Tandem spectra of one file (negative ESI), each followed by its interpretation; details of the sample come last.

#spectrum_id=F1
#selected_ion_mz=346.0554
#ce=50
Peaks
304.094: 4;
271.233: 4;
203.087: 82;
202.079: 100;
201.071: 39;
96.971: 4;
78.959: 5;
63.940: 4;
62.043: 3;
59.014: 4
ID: Tentative composition C10H13N5O7P-. Some main peaks are unassigned, so the spectrum may be mixed. Retention time: 7.5 min.

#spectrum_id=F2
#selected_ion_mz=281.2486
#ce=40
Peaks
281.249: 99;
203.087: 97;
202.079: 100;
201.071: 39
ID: Composition C18H33O2-; not identified further. Some main peaks are unassigned, so the spectrum may be mixed. Retention time: 7.8 min.

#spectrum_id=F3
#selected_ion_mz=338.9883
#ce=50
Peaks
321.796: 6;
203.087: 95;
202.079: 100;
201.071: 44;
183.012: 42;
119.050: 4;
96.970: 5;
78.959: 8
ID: Tentative composition C6H13O12P2-. Some main peaks are unassigned, so the spectrum may be mixed. The spectrum may be mixed. Retention time: 7.8 min.

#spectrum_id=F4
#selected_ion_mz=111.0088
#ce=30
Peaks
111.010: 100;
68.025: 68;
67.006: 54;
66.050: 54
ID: Tentative composition C5H3O3-. Possibly formed in the source. The spectrum may be mixed. Retention time: 7.9 min.

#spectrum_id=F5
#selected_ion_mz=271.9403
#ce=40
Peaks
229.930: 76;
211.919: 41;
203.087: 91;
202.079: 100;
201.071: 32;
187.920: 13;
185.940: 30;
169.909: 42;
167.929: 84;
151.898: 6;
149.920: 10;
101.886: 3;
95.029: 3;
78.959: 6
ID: Precursor loses C2H2O to 229.930, C2H4O2 to 211.919, C3H2O3 to 185.940. No confident formula. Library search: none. Retention time: 7.8 min.

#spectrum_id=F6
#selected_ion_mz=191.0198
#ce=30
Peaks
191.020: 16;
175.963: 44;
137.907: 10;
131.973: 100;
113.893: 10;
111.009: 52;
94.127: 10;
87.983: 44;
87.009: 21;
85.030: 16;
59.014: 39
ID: Composition C6H7O7-; not identified further. Some main peaks are unassigned, so the spectrum may be mixed. The spectrum may be mixed. Retention time: 7.8 min.

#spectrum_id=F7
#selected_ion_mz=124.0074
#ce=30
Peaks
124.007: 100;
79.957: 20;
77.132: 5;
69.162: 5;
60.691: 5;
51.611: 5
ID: Composition C2H6NO3S-; not identified further. A better scan would help confirm this. Retention time: 7.8 min.

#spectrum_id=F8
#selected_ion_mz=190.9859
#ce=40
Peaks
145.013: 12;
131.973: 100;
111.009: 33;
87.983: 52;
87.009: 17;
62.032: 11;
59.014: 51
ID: Reads as inorganic or metal-containing ion. A better scan would help confirm this. Retention time: 7.9 min.

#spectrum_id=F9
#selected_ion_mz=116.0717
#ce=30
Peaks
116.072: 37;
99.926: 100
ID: Tentative composition C5H10NO2-. A better scan would help confirm this. Some main peaks are unassigned, so the spectrum may be mixed. Retention time: 8.0 min.

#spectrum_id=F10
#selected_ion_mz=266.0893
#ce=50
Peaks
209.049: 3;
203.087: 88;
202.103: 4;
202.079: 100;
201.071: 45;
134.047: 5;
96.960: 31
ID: Tentative composition C10H12N5O4-. Some main peaks are unassigned, so the spectrum may be mixed. The spectrum may be mixed. Retention time: 7.7 min.

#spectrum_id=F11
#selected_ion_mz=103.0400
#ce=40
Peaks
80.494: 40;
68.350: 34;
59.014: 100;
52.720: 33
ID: Composition C4H7O3-; not identified further. A better scan would help confirm this. Some main peaks are unassigned, so the spectrum may be mixed. Retention time: 7.7 min.

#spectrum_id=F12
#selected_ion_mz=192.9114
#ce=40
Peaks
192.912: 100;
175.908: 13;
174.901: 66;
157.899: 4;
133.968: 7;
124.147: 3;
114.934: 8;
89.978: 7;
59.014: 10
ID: Reads as inorganic or metal-containing ion. Retention time: 7.8 min.

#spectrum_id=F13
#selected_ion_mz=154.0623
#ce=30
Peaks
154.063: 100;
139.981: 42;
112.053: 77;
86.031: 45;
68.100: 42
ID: Tentative composition C6H8N3O2-. Retention time: 8.0 min.

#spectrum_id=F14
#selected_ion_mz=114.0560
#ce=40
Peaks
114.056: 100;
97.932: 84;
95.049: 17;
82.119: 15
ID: Composition C5H8NO2-; not identified further. Some main peaks are unassigned, so the spectrum may be mixed. Retention time: 8.0 min.

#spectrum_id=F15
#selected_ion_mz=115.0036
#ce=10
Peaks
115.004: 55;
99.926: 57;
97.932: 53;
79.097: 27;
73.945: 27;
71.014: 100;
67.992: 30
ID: C4H3O4-; most likely C4H4O4 as [M-H]-. No structure assigned. The spectrum may be mixed. Retention time: 7.6 min.

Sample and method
Instrument: Thermo Orbitrap Exploris 120
Run type: pooled QC
Run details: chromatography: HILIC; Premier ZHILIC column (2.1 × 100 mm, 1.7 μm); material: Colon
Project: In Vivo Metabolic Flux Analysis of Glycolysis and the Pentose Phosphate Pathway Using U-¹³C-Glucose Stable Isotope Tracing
